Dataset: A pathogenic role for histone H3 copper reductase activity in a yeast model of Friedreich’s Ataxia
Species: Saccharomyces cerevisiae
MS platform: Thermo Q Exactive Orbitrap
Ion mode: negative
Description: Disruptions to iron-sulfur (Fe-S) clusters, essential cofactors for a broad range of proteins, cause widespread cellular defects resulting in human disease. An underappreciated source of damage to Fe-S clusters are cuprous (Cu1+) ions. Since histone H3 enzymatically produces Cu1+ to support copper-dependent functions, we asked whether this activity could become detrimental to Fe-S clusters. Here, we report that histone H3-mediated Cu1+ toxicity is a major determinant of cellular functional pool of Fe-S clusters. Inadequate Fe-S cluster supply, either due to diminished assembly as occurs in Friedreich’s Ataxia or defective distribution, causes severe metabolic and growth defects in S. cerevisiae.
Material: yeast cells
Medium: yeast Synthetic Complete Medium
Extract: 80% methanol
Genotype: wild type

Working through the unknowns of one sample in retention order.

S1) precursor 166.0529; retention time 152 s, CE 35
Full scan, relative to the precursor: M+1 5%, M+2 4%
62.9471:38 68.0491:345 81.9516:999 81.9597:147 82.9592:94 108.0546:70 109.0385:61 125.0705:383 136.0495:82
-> Likely inorganic or metal-containing ion.

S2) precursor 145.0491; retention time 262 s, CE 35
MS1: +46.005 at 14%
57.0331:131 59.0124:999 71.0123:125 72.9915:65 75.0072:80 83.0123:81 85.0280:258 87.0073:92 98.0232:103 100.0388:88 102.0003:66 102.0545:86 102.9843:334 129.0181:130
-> Ion formula probably C6H9O4-. This spectrum alone may not be enough to confirm it.

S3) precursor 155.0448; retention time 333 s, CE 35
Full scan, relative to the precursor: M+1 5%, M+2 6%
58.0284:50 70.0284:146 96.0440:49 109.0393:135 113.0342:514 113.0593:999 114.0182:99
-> Neutral losses: C2H2O to 113.0342, CH2O2 to 109.0393.

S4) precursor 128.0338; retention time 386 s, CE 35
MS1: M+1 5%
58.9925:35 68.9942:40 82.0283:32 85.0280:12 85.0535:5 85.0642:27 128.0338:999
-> Neutral losses: HNCO to 85.0280, CH2O2 to 82.0283.

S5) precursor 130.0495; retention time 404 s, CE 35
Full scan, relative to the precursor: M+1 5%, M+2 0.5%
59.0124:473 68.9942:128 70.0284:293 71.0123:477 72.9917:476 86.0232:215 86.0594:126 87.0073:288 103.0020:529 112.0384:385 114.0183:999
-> Neutral losses: H2O to 112.0384, CO2 to 86.0594, C2H4O2 to 70.0284. By mass alone: 114.0183 C4H4NO3-.

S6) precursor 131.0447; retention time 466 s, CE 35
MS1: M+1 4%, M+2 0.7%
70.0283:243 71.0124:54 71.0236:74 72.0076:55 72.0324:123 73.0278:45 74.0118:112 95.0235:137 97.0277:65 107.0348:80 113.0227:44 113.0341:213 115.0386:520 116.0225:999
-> Neutral losses: H2O to 113.0341, 2 H2O to 95.0235.

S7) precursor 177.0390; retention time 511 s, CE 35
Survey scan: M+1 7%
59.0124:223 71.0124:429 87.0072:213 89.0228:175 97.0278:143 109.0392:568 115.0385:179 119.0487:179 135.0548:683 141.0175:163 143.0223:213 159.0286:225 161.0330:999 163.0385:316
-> The ion is C6H9O6-. A better scan would help confirm this. Much of the strong signal is not assigned to this ion.

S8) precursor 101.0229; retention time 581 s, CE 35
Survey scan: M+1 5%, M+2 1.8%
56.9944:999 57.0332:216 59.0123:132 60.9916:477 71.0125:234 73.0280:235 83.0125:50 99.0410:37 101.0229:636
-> Neutral losses: CO to 73.0280, CH2O to 71.0125, C2H2O to 59.0123, CO2 to 57.0332.

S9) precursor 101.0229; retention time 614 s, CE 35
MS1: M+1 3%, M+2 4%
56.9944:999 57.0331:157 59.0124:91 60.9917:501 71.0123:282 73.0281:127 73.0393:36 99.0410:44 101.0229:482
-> Neutral losses: CO to 73.0281, CH2O to 71.0123, CO2 to 57.0331.

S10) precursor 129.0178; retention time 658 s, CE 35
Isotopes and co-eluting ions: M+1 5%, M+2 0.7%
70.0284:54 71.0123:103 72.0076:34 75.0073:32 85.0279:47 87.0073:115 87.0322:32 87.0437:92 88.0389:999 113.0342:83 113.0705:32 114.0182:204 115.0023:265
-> Neutral losses: C2H2O to 87.0073. By mass alone: 115.0023 C4H3O4-.

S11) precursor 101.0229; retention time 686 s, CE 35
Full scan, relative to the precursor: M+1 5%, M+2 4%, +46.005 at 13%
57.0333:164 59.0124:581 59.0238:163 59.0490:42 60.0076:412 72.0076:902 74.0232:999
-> Neutral losses: C2H2O to 59.0124, CO2 to 57.0333. By mass alone: 57.0333 C3H5O-.

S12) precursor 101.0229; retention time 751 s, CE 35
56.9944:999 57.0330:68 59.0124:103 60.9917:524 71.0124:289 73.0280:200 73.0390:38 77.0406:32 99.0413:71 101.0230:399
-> Neutral losses: CO to 73.0280, CH2O to 71.0124, C2H2O to 59.0124.

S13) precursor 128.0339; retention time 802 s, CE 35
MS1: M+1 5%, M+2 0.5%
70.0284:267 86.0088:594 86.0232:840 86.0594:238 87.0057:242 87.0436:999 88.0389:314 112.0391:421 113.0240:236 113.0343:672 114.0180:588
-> Neutral losses: C2H2O to 86.0232. By mass alone: 113.0240 C5H5O3-. Often a marker: 113.0240 (hexuronic acid or hexose fragment); isomers are possible.

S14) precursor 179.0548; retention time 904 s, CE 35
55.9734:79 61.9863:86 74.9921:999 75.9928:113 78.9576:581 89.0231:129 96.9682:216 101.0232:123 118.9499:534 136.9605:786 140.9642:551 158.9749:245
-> Ion formula probably C6H11O6-. A better scan would help confirm this. Much of the strong signal is not assigned to this ion. The spectrum may be mixed.

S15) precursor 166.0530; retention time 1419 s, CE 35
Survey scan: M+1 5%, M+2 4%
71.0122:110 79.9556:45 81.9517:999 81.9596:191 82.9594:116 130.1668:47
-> Likely inorganic or metal-containing ion.
